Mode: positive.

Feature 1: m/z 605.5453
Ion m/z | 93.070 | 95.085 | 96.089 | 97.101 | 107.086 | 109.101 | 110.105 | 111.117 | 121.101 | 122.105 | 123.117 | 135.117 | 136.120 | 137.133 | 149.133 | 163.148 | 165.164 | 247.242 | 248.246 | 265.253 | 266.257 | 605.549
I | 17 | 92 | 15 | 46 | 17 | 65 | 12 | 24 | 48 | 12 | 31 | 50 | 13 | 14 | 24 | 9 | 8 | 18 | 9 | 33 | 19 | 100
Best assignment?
Low-mass fragments fit 135.117 C10H15+, 121.101 C9H13+, 109.101 C8H13+, 97.101 C7H13+, 95.085 C7H11+. Candidate ion formulas, none certain: C34H73N2O6+, score 0.46. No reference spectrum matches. Retention time: 1700 s.

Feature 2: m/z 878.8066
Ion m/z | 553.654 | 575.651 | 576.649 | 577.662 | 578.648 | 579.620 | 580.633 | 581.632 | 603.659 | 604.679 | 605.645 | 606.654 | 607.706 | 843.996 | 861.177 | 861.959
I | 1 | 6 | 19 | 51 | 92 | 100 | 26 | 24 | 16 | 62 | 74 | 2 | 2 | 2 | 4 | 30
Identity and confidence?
Ion formula probably C55H106NO6+. The selected precursor is its M+2 isotope peak. Retention time: 1702 s.

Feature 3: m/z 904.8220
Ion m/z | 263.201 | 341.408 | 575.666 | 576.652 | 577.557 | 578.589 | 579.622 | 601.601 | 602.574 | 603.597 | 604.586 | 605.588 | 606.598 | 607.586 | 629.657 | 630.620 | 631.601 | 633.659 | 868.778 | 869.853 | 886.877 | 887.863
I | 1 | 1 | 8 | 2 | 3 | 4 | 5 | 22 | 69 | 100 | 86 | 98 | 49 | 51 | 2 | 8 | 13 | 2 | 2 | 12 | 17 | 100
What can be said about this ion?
Ion formula probably C57H108NO6+. The selected precursor is its M+2 isotope peak. Retention time: 1703 s.

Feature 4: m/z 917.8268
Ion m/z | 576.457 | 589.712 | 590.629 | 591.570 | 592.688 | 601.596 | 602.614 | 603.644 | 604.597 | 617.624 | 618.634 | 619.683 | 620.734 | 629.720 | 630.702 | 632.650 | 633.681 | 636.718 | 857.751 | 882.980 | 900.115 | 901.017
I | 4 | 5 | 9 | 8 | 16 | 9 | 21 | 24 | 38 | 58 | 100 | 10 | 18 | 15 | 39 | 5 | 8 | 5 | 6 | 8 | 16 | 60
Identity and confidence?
Ion formula probably C57H109N2O6+. This ion alone may not settle the call. Retention time: 1704 s.

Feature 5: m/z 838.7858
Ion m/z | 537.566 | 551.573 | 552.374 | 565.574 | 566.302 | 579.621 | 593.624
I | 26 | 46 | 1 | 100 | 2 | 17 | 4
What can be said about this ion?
Ion formula probably C52H104NO6+. A better scan would help confirm this. Retention time: 1709 s.

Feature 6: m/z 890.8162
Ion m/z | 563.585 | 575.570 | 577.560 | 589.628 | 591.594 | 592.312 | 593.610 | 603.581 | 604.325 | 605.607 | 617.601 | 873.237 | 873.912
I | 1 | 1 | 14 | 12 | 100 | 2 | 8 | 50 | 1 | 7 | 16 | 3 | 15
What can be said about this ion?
Ion formula probably C56H108NO6+. A better scan would help confirm this. Retention time: 1714 s.

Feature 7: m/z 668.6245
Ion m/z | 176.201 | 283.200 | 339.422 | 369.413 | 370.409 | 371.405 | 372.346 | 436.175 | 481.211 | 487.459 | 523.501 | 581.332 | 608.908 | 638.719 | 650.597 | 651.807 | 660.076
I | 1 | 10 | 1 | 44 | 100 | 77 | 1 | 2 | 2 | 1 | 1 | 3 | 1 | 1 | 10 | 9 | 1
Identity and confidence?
Ion formula probably C45H80NO2+. The selected precursor is its M+2 isotope peak. Retention time: 1715 s.

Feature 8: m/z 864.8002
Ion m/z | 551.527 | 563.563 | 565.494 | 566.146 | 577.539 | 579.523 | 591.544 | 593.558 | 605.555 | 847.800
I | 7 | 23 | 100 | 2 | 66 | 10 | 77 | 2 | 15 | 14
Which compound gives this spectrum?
Ion formula probably C54H106NO6+. A better scan would help confirm this. Retention time: 1715 s.

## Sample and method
Organism or sample type: Homo sapiens
Mass spectrometer: LTQ Velos ETD
Method: LC-MS/MS lipidomics positive mode
Clinical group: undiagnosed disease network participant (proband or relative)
Material: blood plasma
Dataset: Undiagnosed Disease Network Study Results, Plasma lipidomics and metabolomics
